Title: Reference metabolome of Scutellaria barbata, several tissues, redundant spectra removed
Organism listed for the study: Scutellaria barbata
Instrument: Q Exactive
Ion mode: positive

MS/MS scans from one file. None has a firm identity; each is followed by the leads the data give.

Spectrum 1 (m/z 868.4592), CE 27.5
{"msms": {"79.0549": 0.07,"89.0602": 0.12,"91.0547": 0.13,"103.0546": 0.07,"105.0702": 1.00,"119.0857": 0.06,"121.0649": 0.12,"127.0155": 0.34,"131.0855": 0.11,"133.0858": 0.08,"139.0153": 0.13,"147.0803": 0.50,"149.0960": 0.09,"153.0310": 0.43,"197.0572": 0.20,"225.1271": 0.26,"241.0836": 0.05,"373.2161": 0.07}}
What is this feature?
Low-mass fragments fit 149.0960 C10H13O+, 133.0858 C6H13O3+, 131.0855 C10H11+, 121.0649 C8H9O+, 119.0857 C9H11+, 105.0702 C8H9+, 103.0546 C8H7+, 91.0547 C7H7+, 89.0602 C4H9O2+, 79.0549 C6H7+.

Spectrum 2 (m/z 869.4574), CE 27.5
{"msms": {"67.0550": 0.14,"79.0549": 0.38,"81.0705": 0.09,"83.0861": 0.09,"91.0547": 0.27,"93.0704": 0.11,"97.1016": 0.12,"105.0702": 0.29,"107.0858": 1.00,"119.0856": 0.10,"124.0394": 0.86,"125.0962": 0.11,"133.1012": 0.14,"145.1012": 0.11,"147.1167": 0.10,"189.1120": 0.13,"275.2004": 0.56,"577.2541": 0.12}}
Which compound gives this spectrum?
Low-mass fragments fit 147.1167 C11H15+, 145.1012 C11H13+, 133.1012 C10H13+, 125.0962 C8H13O+, 124.0394 C6H6NO2+, 119.0856 C9H11+, 107.0858 C8H11+, 105.0702 C8H9+, 97.1016 C7H13+, 93.0704 C7H9+, 91.0547 C7H7+, 83.0861 C6H11+, 81.0705 C6H9+, 79.0549 C6H7+. Possible markers: 91.0547 (benzyl or tropylium).

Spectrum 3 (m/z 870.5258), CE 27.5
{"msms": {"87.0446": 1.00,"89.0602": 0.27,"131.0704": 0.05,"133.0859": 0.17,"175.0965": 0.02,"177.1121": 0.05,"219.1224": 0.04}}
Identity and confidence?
Low-mass fragments fit 133.0859 C6H13O3+, 89.0602 C4H9O2+, 87.0446 C4H7O2+. Possible markers: 133.0859 (polyethylene glycol unit), 89.0602 (polyethylene glycol unit).

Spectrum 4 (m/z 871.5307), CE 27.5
{"msms": {"67.0550": [0.07, "C5H7+"],"69.0707": 0.04,"74.0607": 0.02,"81.0705": [0.07, "C6H9+"],"83.0861": 0.03,"91.0548": 0.02,"93.0704": 0.02,"95.0860": [0.07, "C7H11+"],"124.0395": [0.04, "C6H6NO2+"],"280.2634": [0.08, "C18H34NO+"],"298.2739": [0.10, "C18H36NO2+"],"316.2844": [1.00, "C18H38NO3+"],"317.2876": 0.04}}
Annotation?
Best ion formula, uncertain: C48H75N2O12+.

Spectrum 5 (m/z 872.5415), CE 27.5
{"msms": {"73.0291": 0.03,"73.0655": 0.04,"87.0446": [0.25, "C4H7O2+"],"89.0602": [1.00, "C4H9O2+"],"107.0705": 0.03,"117.0913": 0.02,"131.0703": [0.06, "C6H11O3+"],"133.0859": [0.60, "C6H13O3+"],"175.0967": 0.04,"177.1121": [0.20, "C8H17O4+"],"221.1382": 0.04}}
What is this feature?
[M+NH4]+ of C38H78O20, probably OCCOCCOCCOCCOCCOCCOCCOCCOCCOCCOCCOCCOCCOCCOCCOCCOCCOCCOCCO. Likely class: Organooxygen compounds.
Chance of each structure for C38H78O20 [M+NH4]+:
  OCCOCCOCCOCCOCCOCCOCCOCCOCCOCCOCCOCCOCCOCCOCCOCCOCCOCCOCCO (0.73)
  not listed (0.27)

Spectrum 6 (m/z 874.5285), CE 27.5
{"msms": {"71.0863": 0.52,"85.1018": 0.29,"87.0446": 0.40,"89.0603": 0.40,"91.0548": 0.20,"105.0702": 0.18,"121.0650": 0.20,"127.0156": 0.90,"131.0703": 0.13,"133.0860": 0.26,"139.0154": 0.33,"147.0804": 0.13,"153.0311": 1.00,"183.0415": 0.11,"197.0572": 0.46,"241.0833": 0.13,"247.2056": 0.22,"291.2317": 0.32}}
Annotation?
Low-mass fragments fit 133.0860 C6H13O3+, 131.0703 C6H11O3+, 121.0650 C8H9O+, 105.0702 C8H9+, 91.0548 C7H7+, 89.0603 C4H9O2+, 87.0446 C4H7O2+, 85.1018 C6H13+. Possible markers: 133.0860 (polyethylene glycol unit), 91.0548 (benzyl or tropylium), 89.0603 (polyethylene glycol unit).

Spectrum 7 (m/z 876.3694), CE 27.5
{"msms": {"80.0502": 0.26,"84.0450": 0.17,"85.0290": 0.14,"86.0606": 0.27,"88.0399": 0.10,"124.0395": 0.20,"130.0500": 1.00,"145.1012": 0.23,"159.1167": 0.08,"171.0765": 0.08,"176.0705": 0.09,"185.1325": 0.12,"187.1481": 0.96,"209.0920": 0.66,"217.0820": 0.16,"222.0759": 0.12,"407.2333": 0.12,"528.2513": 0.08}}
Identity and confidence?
Low-mass fragments fit 171.0765 C7H11N2O3+, 159.1167 C12H15+, 145.1012 C11H13+, 130.0500 C5H8NO3+, 124.0395 C6H6NO2+, 88.0399 C3H6NO2+, 86.0606 C4H8NO+, 85.0290 C4H5O2+, 84.0450 C4H6NO+, 80.0502 C5H6N+. Possible markers: 84.0450 (glutamate or glutamine fragment).

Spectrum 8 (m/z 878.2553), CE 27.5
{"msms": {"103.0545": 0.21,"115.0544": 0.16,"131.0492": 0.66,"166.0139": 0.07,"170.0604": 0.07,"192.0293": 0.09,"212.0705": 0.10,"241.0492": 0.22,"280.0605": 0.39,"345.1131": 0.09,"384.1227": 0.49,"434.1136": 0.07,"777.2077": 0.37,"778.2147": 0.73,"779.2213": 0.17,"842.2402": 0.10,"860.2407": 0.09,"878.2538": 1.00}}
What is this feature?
Low-mass fragments fit 115.0544 C9H7+, 103.0545 C8H7+.
